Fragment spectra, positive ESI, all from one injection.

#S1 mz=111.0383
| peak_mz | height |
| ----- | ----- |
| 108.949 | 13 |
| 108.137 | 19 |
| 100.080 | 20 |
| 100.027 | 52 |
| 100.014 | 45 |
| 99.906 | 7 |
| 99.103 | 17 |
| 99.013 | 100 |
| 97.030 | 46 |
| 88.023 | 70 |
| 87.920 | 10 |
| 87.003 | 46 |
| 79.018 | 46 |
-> Not annotated. Observed at 1.0 min.

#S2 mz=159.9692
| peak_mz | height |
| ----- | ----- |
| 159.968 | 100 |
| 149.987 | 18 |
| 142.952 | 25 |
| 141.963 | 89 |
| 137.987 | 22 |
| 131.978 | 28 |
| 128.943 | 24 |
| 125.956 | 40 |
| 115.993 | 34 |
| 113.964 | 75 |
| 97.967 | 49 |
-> Reads as inorganic or metal-containing ion. (p = 0.80). Observed at 1.0 min.

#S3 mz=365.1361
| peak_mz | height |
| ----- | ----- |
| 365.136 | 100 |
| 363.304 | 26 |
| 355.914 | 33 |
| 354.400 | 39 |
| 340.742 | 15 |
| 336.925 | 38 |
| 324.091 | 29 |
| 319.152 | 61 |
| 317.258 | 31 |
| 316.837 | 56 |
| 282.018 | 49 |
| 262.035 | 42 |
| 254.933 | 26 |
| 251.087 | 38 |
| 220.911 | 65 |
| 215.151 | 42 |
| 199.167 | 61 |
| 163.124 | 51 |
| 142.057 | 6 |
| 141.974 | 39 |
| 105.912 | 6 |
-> Best ion formula, uncertain: C20H22NaO5+. This ion alone may not settle the call. Some main peaks are unassigned, so the spectrum may be mixed. Observed at 1.5 min.

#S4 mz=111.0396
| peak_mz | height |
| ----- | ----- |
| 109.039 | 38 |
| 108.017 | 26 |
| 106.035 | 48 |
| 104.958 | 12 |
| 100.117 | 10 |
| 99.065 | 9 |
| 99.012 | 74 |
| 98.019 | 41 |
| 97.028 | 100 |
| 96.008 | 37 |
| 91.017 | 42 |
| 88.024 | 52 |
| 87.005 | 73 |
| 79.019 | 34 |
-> No annotation. Observed at 1.5 min.

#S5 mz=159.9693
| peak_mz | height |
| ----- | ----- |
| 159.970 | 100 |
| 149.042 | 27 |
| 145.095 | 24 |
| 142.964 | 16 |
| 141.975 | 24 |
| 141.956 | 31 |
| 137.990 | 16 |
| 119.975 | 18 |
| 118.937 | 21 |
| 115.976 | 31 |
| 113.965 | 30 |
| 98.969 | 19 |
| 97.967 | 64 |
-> Best ion formula, uncertain: C4H2NO4S+. This scan alone may not settle the call. Observed at 1.8 min.

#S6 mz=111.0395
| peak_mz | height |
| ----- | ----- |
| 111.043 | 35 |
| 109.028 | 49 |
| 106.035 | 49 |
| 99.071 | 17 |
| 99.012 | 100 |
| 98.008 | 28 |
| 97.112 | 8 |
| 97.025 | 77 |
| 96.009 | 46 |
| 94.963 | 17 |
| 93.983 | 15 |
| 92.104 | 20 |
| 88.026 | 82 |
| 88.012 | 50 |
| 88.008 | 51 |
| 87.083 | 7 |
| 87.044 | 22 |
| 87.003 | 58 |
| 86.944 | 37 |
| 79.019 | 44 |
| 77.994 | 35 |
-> No annotation. Observed at 1.8 min.

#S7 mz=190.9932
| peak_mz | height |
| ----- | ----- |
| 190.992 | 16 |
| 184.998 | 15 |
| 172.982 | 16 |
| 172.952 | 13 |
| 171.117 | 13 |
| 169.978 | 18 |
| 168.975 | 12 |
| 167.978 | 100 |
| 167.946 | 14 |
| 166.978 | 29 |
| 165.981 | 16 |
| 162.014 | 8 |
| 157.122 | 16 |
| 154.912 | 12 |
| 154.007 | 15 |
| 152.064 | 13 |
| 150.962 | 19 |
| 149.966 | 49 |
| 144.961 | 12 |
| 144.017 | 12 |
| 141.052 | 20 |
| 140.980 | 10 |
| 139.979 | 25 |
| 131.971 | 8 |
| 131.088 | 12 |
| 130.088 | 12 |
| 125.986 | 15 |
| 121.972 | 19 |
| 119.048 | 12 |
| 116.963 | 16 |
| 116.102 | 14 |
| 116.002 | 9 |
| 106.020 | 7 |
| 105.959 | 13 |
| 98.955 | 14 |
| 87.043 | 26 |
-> Neutral losses: H2O to 172.982. Observed at 2.0 min.

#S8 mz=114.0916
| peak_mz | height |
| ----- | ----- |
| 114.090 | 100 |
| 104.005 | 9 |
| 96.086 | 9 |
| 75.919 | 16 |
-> Best ion formula, uncertain: C6H12NO+. Observed at 2.1 min.

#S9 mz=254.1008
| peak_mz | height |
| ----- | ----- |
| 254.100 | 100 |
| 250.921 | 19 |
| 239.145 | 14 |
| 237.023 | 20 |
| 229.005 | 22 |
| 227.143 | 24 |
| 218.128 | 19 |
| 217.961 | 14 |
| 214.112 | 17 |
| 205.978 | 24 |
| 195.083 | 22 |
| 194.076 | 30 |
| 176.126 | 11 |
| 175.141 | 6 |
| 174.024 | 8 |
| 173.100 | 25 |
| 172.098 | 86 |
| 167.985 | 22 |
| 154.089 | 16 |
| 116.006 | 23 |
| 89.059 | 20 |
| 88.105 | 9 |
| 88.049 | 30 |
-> Best ion formula, uncertain: C10H17NNaO5+. This ion alone may not settle the call. Some main peaks are unassigned, so the spectrum may be mixed. Observed at 2.2 min.

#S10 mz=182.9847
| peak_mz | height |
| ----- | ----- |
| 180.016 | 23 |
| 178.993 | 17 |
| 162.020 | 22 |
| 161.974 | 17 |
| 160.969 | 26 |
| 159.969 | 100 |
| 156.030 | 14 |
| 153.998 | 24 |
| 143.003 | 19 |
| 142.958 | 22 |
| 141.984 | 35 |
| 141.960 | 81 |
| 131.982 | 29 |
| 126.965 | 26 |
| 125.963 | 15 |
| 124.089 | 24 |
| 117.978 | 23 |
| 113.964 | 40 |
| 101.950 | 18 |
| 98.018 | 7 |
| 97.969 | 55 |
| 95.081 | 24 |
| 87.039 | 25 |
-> Reads as inorganic or metal-containing ion. This scan alone may not settle the call. (p = 0.75). Observed at 2.3 min.

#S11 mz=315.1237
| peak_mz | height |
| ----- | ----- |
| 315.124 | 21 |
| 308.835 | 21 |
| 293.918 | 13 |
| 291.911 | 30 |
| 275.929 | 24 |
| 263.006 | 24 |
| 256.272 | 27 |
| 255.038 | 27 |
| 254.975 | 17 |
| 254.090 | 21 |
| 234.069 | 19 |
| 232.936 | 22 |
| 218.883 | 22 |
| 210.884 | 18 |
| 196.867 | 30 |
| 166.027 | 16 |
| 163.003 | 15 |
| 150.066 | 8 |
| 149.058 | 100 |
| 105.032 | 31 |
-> Best ion formula, uncertain: C18H19O5+. Some main peaks are unassigned, so the spectrum may be mixed. Observed at 2.4 min.

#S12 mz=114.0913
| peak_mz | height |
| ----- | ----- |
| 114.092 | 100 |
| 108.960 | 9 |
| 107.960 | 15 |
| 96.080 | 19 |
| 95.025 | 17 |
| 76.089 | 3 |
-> C6H12NO+; most likely C6H11NO as [M+H]+. No structure assigned. Observed at 2.5 min.

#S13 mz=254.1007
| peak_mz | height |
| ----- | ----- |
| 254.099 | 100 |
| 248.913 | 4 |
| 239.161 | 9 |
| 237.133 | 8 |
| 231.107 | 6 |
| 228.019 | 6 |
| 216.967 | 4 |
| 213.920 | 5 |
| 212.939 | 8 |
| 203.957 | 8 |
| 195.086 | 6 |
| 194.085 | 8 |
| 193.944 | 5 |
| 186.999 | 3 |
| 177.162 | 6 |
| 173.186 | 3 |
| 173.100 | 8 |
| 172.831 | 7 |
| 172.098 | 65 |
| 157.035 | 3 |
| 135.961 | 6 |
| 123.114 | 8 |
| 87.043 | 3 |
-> Tentatively 2-[acetyl(2-acetyloxyethyl)amino]ethyl acetate, CC(=O)OCCN(CCOC(C)=O)C(C)=O (C10H17NO5, [M+Na]+). This scan alone may not settle the call. (p = 0.55). Observed at 2.6 min.
Fragment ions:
172.098 C8H14NO3+ (loss of C2H3NaO2)
254.099 C10H17NNaO5+ precursor
Chance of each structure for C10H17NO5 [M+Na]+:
2-[acetyl(2-acetyloxyethyl)amino]ethyl acetate, CC(=O)OCCN(CCOC(C)=O)C(C)=O: 0.55
other: 0.45

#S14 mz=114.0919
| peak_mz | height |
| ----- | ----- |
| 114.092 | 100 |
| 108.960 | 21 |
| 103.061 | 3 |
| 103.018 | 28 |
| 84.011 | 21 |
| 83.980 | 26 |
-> Best ion formula, uncertain: C6H12NO+. Observed at 2.6 min.

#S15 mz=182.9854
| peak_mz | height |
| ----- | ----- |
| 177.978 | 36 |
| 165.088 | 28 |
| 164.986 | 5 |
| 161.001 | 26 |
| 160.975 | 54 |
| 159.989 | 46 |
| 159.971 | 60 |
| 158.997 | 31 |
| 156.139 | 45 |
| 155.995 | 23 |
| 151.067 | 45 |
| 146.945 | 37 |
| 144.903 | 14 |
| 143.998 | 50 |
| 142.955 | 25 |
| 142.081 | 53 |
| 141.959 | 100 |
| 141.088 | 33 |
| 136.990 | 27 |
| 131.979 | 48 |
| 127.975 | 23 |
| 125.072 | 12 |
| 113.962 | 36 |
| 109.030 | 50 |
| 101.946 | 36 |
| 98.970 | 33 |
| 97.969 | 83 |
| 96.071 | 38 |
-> Reads as inorganic or metal-containing ion. This scan alone may not settle the call. (p = 0.78). Observed at 2.8 min.

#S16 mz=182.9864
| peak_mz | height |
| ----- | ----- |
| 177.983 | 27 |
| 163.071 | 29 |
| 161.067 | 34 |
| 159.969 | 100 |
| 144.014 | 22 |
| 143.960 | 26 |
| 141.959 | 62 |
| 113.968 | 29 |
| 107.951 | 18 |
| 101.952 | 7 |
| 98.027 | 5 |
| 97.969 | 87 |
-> Reads as inorganic or metal-containing ion. (p = 0.80). Observed at 2.9 min.

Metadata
Sample origin: Pan troglodytes
Mass spectrometer: maXis
Preparation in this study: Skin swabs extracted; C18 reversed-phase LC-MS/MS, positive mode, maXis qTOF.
Material: skin swab
Method: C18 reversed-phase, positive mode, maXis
Title: Skin of the Hadza - C18-LC-MS/MS Positive Polarity
